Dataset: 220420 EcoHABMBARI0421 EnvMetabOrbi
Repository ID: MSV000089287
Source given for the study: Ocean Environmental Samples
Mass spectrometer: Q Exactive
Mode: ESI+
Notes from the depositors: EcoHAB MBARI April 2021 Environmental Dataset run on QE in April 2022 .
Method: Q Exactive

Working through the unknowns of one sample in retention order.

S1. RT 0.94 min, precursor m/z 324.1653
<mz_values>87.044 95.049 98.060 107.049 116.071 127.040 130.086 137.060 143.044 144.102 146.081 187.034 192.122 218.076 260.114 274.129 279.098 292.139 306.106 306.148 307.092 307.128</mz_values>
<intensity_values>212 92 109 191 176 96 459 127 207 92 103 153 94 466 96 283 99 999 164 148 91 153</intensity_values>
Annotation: Likely formula C13H25NO8 ([M+H]+, ion C13H26NO8+).
Peak assignments: 87.044 C4H7O2+ | 95.049 C6H7O+ | 98.060 C5H8NO+ | 107.049 C7H7O+ | 116.071 C5H10NO2+ | 127.040 C6H7O3+ loss of C7H19NO5 | 130.086 C6H12NO2+ loss of C7H14O6 | 137.060 C8H9O2+ loss of C5H17NO6 | 144.102 C7H14NO2+ loss of C6H12O6 | 146.081 C6H12NO3+ loss of C7H14O5 | 260.114 C11H18NO6+ loss of C2H8O2 | 274.129 C12H20NO6+ loss of CH6O2 | 292.139 C12H22NO7+ loss of CH4O

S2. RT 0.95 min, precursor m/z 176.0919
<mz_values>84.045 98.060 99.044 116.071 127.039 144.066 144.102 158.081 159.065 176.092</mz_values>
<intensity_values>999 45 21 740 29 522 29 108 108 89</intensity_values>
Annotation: [M+H]+ of C7H13NO4; best candidate, uncertain: dimethyl 2-aminopentanedioate, COC(=O)CCC(N)C(=O)OC. Likely class: Carboxylic acids and derivatives.
Structure candidates for C7H13NO4 [M+H]+, most likely first: dimethyl 2-aminopentanedioate, COC(=O)CCC(N)C(=O)OC: 0.70 | none of these: 0.30
Peak assignments: 84.045 C4H6NO+ loss of C3H8O3 | 98.060 C5H8NO+ loss of C2H6O3 | 116.071 C5H10NO2+ loss of C2H4O2 | 144.066 C6H10NO3+ loss of CH4O | 158.081 C7H12NO3+ loss of H2O | 159.065 C7H11O4+ loss of NH3 | 176.092 precursor

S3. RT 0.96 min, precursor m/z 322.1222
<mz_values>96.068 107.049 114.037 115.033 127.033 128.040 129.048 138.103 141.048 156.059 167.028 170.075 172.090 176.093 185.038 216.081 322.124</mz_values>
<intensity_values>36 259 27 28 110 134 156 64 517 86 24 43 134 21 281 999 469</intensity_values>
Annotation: Tentative formulas, best first: C15H20N3O3S+ (96% of fragment height). If right, neutral C15H19N3O3S, [M+H]+. Under C15H20N3O3S+: peaks explained: 216.081 C8H14N3O2S+, 185.038 C7H9N2O2S+, 172.090 C7H14N3S+, 170.075 C7H12N3S+, 156.059 C6H10N3S+, 141.048 C6H9N2S+, 138.103 C7H12N3+, 129.048 C5H9N2S+, 127.033 C5H7N2S+, 107.049 C7H7O+.

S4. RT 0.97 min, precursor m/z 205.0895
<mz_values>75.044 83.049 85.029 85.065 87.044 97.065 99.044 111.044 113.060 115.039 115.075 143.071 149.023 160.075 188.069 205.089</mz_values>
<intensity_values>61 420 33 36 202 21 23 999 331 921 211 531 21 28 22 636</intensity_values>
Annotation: Best ion formula, uncertain: C9H17O3S+.
Structure candidates for C9H17O3S [M]+, most likely first: COC(=O)CCC(=O)CC[S+](C)C (in silico): 0.14 | none of these: 0.86
Peak assignments: 75.044 C3H7O2+ loss of C6H10OS | 83.049 C5H7O+ loss of C4H10O2S | 87.044 C4H7O2+ loss of C5H10OS | 111.044 C6H7O2+ loss of C3H10OS | 113.060 C6H9O2+ loss of C3H8OS | 115.039 C5H7O3+ loss of C4H10S | 115.075 C6H11O2+ loss of C3H6OS | 143.071 C7H11O3+ loss of C2H6S | 205.089 precursor

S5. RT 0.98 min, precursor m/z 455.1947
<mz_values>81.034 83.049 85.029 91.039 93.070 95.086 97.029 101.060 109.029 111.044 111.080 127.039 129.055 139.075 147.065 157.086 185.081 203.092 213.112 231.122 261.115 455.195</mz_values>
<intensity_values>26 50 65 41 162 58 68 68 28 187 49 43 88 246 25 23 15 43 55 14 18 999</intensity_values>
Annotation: By mass alone: 157.086 C8H13O3+, 147.065 C6H11O4+, 139.075 C8H11O2+, 129.055 C6H9O3+, 127.039 C6H7O3+, 111.080 C7H11O+, 111.044 C6H7O2+, 109.029 C6H5O2+, 101.060 C5H9O2+, 97.029 C5H5O2+, 95.086 C7H11+, 93.070 C7H9+, 91.039 C3H7O3+, 85.029 C4H5O2+, 83.049 C5H7O+, 81.034 C5H5O+. Tentative formulas, best first: C19H35O10S+ (100% of fragment height).

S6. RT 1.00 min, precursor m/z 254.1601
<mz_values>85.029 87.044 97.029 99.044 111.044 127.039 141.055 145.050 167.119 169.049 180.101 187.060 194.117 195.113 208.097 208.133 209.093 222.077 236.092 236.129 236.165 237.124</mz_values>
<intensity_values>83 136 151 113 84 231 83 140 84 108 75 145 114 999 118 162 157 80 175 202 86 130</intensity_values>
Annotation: Best ion formula, uncertain: C10H24NO6+. This spectrum alone may not be enough to confirm it.

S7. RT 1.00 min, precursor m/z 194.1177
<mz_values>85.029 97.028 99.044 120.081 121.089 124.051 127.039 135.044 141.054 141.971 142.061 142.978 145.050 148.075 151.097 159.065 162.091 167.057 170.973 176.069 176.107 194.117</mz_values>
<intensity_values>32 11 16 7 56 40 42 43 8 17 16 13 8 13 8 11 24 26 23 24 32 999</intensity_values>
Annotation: Precursor loses H2O to 176.107, CH4O to 162.091, C2H6O to 148.075, C3H9N to 135.044. By mass alone: 124.051 C5H6N3O+, 120.081 C8H10N+, 99.044 C5H7O2+, 97.028 C5H5O2+, 85.029 C4H5O2+.

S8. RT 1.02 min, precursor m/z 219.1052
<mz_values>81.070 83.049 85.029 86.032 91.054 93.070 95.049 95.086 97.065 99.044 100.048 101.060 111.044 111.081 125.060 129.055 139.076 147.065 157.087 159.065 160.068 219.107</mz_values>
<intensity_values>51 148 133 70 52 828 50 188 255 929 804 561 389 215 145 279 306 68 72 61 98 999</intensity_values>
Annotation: By mass alone: 157.087 C8H13O3+, 129.055 C6H9O3+, 111.081 C7H11O+, 101.060 C5H9O2+, 99.044 C5H7O2+, 97.065 C6H9O+, 95.086 C7H11+, 85.029 C4H5O2+, 83.049 C5H7O+, 81.070 C6H9+.

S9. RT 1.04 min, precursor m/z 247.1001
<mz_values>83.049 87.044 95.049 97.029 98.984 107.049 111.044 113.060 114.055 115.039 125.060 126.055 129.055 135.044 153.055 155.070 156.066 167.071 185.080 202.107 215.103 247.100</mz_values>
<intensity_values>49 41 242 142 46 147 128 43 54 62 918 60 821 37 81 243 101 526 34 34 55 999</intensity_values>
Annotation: Tentative formulas, best first: C11H19O4S+ (81% of fragment height). If right, neutral C11H18O4S, [M+H]+. Under C11H19O4S+: assigned ions: 167.071 C9H11O3+, 155.070 C8H11O3+, 153.055 C8H9O3+, 135.044 C8H7O2+, 129.055 C6H9O3+, 125.060 C7H9O2+, 115.039 C5H7O3+, 113.060 C6H9O2+, 111.044 C6H7O2+, 107.049 C7H7O+, 97.029 C5H5O2+, 95.049 C6H7O+, 87.044 C4H7O2+, 83.049 C5H7O+.

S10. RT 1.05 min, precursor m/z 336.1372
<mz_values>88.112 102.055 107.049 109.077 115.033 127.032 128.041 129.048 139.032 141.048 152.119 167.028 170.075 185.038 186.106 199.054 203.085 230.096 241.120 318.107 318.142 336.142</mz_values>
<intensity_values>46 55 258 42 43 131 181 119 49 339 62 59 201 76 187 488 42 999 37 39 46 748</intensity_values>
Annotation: By mass alone: 107.049 C7H7O+, 102.055 C4H8NO2+. Tentative formulas, best first: C16H22N3O3S+ (91% of fragment height).

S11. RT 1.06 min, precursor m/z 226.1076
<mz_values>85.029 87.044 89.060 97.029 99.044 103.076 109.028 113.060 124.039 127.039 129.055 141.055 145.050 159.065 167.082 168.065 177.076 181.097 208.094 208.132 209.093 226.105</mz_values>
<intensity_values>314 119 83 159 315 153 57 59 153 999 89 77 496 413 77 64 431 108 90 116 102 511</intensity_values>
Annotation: By mass alone: 168.065 C8H10NO3+, 167.082 C8H11N2O2+, 159.065 C7H11O4+, 145.050 C6H9O4+, 141.055 C7H9O3+, 129.055 C6H9O3+, 127.039 C6H7O3+, 124.039 C6H6NO2+, 113.060 C6H9O2+, 109.028 C6H5O2+, 103.076 C5H11O2+, 99.044 C5H7O2+, 97.029 C5H5O2+, 89.060 C4H9O2+, 87.044 C4H7O2+, 85.029 C4H5O2+.

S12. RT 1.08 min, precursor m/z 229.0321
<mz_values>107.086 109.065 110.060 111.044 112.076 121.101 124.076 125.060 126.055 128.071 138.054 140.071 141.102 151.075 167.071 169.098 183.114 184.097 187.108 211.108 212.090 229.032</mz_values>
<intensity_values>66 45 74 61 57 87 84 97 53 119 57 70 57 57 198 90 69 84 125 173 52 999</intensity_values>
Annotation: No confident match or formula.

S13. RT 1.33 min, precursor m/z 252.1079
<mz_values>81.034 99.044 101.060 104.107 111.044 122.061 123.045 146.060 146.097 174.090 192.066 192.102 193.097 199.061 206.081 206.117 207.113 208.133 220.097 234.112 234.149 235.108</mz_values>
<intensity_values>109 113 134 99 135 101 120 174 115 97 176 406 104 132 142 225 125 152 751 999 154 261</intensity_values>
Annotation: Best ion formula, uncertain: C9H18NO7+. This spectrum alone may not be enough to confirm it.

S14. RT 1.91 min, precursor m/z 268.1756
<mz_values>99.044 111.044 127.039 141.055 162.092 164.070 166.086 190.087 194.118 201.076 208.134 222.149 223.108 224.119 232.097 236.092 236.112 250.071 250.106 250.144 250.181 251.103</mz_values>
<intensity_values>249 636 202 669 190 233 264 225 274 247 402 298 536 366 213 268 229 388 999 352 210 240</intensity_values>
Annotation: Best ion formula, uncertain: C11H26NO6+. This spectrum alone may not be enough to confirm it.

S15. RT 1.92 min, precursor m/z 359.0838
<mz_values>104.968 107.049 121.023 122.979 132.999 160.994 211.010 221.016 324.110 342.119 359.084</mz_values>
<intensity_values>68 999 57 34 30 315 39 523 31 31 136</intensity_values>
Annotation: Tentative formulas, best first: C12H15N4O9+ (65% of fragment height). If right, neutral C12H14N4O9, [M+H]+. Under C12H15N4O9+: peaks explained: 221.016 C4H5N4O7+, 107.049 C7H7O+.

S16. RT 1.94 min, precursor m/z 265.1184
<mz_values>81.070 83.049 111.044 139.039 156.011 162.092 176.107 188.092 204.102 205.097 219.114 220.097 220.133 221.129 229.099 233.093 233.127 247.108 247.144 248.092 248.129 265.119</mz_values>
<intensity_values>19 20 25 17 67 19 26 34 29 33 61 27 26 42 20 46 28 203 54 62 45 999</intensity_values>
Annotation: Best ion formula, uncertain: C13H17N2O4+.
Peak assignments: 81.070 C6H9+ loss of C7H8N2O4 | 83.049 C5H7O+ loss of C8H10N2O3 | 111.044 C6H7O2+ loss of C7H10N2O2 | 139.039 C7H7O3+ loss of C6H10N2O | 162.092 C10H12NO+ loss of C3H5NO3 | 176.107 C11H14NO+ loss of C2H3NO3 | 188.092 C8H14NO4+ loss of C5H3N | 204.102 C12H14NO2+ loss of CH3NO2 | 205.097 C11H13N2O2+ loss of C2H4O2 | 220.097 C12H14NO3+ loss of CH3NO | 221.129 C12H17N2O2+ loss of CO2 | 247.108 C13H15N2O3+ loss of H2O | 248.092 C13H14NO4+ loss of NH3 | 265.119 precursor

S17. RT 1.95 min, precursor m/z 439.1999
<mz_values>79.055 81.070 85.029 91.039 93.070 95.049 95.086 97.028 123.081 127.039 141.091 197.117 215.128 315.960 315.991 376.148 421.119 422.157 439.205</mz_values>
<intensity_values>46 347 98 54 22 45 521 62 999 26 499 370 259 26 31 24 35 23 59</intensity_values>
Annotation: By mass alone: 141.091 C8H13O2+, 123.081 C8H11O+, 97.028 C5H5O2+, 95.086 C7H11+, 91.039 C3H7O3+, 85.029 C4H5O2+, 81.070 C6H9+. Tentative formulas, best first: C19H35O9S+ (84% of fragment height).

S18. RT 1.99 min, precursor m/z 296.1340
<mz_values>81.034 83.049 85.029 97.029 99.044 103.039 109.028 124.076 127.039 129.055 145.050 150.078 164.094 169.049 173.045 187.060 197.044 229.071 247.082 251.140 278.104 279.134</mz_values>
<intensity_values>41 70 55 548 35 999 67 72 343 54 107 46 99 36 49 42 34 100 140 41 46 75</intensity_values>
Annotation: Likely formula C11H18O8 ([M+NH4]+, ion C11H22NO8+).
Peak assignments: 81.034 C5H5O+ | 83.049 C5H7O+ | 85.029 C4H5O2+ | 97.029 C5H5O2+ loss of C6H17NO6 | 103.039 C4H7O3+ loss of C7H15NO5 | 109.028 C6H5O2+ loss of C5H17NO6 | 127.039 C6H7O3+ loss of C5H15NO5 | 129.055 C6H9O3+ loss of C5H13NO5 | 145.050 C6H9O4+ loss of C5H13NO4 | 187.060 C8H11O5+ loss of C3H11NO3 | 229.071 C10H13O6+ loss of CH9NO2 | 247.082 C10H15O7+ loss of CH7NO

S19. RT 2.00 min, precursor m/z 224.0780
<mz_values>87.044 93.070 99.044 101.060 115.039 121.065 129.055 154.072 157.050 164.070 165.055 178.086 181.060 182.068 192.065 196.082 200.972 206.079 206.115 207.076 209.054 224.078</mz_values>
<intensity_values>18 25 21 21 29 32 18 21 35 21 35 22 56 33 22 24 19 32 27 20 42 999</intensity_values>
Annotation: Precursor loses CO to 196.082, C2H2O to 182.068. By mass alone: 157.050 C7H9O4+, 129.055 C6H9O3+, 121.065 C8H9O+, 115.039 C5H7O3+, 101.060 C5H9O2+, 99.044 C5H7O2+, 93.070 C7H9+, 87.044 C4H7O2+.

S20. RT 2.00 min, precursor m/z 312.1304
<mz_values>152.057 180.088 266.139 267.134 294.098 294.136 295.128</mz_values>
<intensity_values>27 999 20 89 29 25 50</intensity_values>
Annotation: Likely formula C12H17N5O5 ([M+H]+, ion C12H18N5O5+). Likely class: Purine nucleosides.
Peak assignments: 180.088 C7H10N5O+ loss of C5H8O4

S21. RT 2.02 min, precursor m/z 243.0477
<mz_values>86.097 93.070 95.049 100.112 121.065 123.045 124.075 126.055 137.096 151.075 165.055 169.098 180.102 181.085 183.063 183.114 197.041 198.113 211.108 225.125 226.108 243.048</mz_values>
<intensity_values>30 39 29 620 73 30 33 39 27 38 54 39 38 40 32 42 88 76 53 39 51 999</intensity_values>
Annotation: Composition C8H12NaO7+; not identified further. This ion alone may not settle the call.

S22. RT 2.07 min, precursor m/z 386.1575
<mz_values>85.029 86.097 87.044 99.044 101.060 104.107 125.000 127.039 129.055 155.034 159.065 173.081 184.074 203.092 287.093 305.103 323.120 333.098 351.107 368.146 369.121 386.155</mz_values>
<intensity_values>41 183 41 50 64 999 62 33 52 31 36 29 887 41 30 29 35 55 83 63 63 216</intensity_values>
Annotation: A weak lead: LPC 6:1;O2, C14H28NO9P, [M+H]+.
Peak assignments: 85.029 C4H5O2+ | 86.097 C5H12N+ | 87.044 C4H7O2+ | 99.044 C5H7O2+ | 101.060 C5H9O2+ | 104.107 C5H14NO+ | 125.000 C2H6O4P+ | 129.055 C6H9O3+ | 184.074 C5H15NO4P+ | 203.092 C9H15O5+ loss of C5H14NO4P | 386.155 precursor
